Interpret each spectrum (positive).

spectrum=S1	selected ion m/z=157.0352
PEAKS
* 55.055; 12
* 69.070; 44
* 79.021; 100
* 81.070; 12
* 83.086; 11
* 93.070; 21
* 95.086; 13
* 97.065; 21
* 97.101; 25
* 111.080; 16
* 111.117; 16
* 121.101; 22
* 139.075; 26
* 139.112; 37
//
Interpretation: Ion formula probably C4H13O2S2+. Some main peaks are unassigned, so the spectrum may be mixed. It comes off at 5.1 min.

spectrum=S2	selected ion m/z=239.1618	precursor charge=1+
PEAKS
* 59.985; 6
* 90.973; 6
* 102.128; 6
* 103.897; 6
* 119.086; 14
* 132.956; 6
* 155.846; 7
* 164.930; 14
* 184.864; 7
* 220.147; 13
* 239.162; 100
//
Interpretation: Ion formula probably C12H24NaO3+. This ion alone may not settle the call. It comes off at 5.1 min.

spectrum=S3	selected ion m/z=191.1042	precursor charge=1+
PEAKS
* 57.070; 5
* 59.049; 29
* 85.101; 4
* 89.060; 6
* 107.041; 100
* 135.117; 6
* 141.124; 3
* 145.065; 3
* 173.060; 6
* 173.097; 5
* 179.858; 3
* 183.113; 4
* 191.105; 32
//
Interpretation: Ion formula probably C10H16NaO2+. A better scan would help confirm this. Some main peaks are unassigned, so the spectrum may be mixed. It comes off at 5.1 min.

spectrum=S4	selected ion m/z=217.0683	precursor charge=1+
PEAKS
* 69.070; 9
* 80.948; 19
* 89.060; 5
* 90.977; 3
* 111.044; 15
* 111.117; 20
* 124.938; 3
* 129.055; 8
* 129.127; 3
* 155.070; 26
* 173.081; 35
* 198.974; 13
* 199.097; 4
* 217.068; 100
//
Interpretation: Ion formula probably C7H14NaO6+. May be an in-source fragment. It comes off at 5.1 min.

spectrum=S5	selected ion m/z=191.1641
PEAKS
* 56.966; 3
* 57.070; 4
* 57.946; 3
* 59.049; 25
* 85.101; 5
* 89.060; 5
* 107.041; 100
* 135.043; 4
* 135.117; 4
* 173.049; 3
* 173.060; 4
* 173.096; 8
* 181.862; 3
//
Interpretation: Ion formula probably C10H23O3+. Some main peaks are unassigned, so the spectrum may be mixed. It comes off at 5.1 min.

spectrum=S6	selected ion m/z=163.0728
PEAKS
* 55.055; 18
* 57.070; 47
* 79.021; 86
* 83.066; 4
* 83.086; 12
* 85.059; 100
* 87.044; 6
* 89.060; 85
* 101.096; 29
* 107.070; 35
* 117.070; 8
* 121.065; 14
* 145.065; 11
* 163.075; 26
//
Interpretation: Ion C10H11O2+, likely [M+H]+ of C10H10O2; structure open. Some main peaks are unassigned, so the spectrum may be mixed. It comes off at 5.1 min.

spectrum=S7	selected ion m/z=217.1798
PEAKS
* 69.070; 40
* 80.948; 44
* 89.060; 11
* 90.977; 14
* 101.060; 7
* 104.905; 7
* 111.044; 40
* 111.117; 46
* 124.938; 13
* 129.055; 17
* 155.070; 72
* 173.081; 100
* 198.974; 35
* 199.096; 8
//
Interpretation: Composition C12H25O3+; not identified further. This ion alone may not settle the call. It comes off at 5.1 min.

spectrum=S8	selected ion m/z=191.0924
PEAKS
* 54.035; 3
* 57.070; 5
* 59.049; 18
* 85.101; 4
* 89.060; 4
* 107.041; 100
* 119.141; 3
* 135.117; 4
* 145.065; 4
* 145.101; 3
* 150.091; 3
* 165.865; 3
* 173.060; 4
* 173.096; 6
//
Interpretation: Losses from the precursor: C5H8O4 to 59.049. Small ions: 59.049 C3H7O+, 57.070 C4H9+. Formula: undetermined. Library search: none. It comes off at 5.2 min.

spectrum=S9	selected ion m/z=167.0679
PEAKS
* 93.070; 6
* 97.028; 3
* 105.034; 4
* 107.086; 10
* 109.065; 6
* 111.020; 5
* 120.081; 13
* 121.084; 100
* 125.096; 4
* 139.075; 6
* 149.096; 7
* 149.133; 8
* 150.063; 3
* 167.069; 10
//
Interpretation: Formula: undetermined. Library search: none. It comes off at 5.2 min.

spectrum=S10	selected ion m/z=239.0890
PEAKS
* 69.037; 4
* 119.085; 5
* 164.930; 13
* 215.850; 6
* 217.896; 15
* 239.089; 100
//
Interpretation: Ion formula probably C10H16NaO5+. This ion alone may not settle the call. It comes off at 5.2 min.

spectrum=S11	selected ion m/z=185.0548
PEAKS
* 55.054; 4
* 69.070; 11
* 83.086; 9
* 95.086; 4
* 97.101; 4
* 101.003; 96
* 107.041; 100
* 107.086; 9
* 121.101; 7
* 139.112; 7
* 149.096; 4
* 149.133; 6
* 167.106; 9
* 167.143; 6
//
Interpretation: Formula: undetermined. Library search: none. It comes off at 5.2 min.

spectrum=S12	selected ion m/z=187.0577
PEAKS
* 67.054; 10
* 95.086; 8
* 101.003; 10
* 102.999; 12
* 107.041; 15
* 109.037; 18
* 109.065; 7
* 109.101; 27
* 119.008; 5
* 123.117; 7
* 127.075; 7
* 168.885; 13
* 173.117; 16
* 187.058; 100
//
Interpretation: Ion formula probably C6H12NaO5+. This ion alone may not settle the call. It comes off at 5.2 min.

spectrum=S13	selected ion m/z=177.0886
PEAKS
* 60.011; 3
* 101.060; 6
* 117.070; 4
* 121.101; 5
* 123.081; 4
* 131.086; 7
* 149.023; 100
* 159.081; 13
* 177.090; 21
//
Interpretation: Composition C9H14NaO2+; not identified further. This ion alone may not settle the call. Some main peaks are unassigned, so the spectrum may be mixed. It comes off at 5.2 min.

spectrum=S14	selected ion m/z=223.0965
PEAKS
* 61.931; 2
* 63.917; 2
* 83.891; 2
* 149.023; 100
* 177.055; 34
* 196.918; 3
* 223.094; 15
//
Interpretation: Tentatively Diethyl phthalate, CCOC(=O)c1ccccc1C(=O)OCC (C12H14O4, [M+H]+). It comes off at 5.2 min.
Fragment ions: 149.023 C8H5O3+ (loss of C4H10O); 177.055 C10H9O3+ (loss of C2H6O); 223.094 C12H15O4+ (precursor)
Candidates for C12H14O4 [M+H]+, with the chance of each: Diethyl phthalate, CCOC(=O)c1ccccc1C(=O)OCC: 0.65; not listed: 0.35

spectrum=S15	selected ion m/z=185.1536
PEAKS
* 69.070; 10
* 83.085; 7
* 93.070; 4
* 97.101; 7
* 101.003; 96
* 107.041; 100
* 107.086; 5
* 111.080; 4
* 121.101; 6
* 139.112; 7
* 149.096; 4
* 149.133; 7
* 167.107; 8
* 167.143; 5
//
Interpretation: Ion C11H21O2+, likely [M+H]+ of C11H20O2; structure open. It comes off at 5.2 min.

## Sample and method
Source given for the study: environmental samples
Sample: material: algae extract; method: laboratory 24; extract: PPL solid-phase extraction
Data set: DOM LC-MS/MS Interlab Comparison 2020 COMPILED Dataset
Keywords: Dissolved Organic Matter, interlab comparison
